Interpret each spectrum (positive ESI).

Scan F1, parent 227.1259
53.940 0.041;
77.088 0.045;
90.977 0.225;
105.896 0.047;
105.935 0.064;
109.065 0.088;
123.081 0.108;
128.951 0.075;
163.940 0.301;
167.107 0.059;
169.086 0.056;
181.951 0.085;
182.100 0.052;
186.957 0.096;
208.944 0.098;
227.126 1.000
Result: No annotation. Observed at 1.1 min.

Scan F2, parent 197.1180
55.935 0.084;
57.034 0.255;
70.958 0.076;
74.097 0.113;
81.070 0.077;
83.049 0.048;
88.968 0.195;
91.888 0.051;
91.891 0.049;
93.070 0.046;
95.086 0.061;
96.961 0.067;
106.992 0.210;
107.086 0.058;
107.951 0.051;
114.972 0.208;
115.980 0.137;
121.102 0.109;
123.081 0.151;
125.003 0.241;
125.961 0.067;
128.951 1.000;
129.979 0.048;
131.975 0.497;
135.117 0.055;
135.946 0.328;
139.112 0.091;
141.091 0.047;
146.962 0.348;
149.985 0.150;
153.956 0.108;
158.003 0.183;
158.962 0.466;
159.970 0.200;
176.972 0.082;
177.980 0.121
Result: Low-mass fragments fit 139.112 C9H15O+, 135.117 C10H15+, 123.081 C8H11O+, 121.102 C9H13+, 107.086 C8H11+, 95.086 C7H11+, 81.070 C6H9+, 74.097 C4H12N+, 57.034 C3H5O+. Observed at 3.1 min.

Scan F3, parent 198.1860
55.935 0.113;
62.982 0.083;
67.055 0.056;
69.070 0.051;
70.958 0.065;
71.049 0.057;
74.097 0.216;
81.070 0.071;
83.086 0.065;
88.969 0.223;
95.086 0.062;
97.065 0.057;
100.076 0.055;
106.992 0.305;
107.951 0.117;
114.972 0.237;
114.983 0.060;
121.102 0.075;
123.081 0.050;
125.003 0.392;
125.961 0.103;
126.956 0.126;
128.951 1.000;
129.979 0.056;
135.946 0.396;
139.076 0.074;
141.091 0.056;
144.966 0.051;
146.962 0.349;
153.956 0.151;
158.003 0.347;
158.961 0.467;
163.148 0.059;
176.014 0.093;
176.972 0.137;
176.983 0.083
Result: Ion formula probably C12H24NO+. A better scan would help confirm this. Some main peaks are unassigned, so the spectrum may be mixed. Observed at 3.8 min.

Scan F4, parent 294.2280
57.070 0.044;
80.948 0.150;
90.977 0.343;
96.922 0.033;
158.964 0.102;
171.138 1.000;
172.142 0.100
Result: Composition C14H32NO5+; not identified further. Some main peaks are unassigned, so the spectrum may be mixed. Observed at 4.3 min.

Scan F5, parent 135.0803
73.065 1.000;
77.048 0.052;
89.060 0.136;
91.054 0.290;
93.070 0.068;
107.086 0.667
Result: Composition C9H11O+; not identified further. Observed at 4.8 min.

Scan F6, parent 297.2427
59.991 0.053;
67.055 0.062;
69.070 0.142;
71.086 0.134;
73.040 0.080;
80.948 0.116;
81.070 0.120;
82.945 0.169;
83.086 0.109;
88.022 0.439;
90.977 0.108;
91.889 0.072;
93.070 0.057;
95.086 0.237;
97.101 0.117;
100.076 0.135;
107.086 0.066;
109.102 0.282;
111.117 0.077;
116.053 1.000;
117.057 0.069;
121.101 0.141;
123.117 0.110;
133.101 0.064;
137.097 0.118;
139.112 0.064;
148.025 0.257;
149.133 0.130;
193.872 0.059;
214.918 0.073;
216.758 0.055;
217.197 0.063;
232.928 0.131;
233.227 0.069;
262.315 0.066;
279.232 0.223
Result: Composition C18H33O3+; not identified further. Some main peaks are unassigned, so the spectrum may be mixed. Observed at 5.3 min.

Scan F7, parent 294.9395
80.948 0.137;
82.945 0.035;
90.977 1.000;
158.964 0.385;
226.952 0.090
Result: Likely inorganic or metal-containing ion. Estimated probability 0.80. Observed at 6.7 min.

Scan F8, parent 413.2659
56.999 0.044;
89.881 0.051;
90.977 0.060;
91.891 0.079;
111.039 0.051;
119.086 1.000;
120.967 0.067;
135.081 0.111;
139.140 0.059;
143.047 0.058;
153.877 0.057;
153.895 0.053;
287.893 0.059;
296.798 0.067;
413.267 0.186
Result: Likely formula C24H38O4 ([M+Na]+, ion C24H38NaO4+). Likely class: Benzene and substituted derivatives. A better scan would help confirm this. Estimated probability 0.83. Observed at 7.5 min.
Peak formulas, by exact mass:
  119.086: C9H11+
  135.081: C9H11O+
  143.047: C8H8NaO+
  413.267: precursor
Structure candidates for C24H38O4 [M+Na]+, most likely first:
  Bis(2-ethylhexyl) terephthalate, CCCCC(CC)COC(=O)c1ccc(C(=O)OCC(CC)CCCC)cc1 30%
  dioctyl benzene-1,4-dicarboxylate, CCCCCCCCOC(=O)c1ccc(C(=O)OCCCCCCCC)cc1 13%
  bis(2-ethylhexyl) benzene-1,3-dicarboxylate, CCCCC(CC)COC(=O)c1cccc(C(=O)OCC(CC)CCCC)c1 4%
  something else 53%

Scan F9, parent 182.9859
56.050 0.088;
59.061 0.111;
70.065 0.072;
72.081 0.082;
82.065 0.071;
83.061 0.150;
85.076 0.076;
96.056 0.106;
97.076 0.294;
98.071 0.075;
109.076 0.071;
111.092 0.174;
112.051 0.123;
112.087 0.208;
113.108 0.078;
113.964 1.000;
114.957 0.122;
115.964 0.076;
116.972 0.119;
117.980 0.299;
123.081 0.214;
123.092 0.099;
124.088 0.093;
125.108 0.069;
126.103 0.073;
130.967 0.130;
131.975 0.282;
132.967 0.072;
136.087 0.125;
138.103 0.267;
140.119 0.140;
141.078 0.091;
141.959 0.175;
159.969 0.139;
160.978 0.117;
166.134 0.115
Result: Likely inorganic or metal-containing ion. Estimated probability 0.80. Observed at 8.1 min.

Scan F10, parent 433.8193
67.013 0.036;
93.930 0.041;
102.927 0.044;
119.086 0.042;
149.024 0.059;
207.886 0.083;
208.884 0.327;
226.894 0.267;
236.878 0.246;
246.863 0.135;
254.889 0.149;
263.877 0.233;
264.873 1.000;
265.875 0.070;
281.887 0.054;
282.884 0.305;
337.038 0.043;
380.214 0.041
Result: Likely inorganic or metal-containing ion. Estimated probability 0.80. Observed at 8.3 min.

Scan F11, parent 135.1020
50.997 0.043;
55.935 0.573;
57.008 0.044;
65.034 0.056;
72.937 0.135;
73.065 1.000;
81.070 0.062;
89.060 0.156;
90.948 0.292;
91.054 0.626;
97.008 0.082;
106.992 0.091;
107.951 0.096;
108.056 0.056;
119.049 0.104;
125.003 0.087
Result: Composition C6H15O3+; not identified further. A better scan would help confirm this. Observed at 9.7 min.
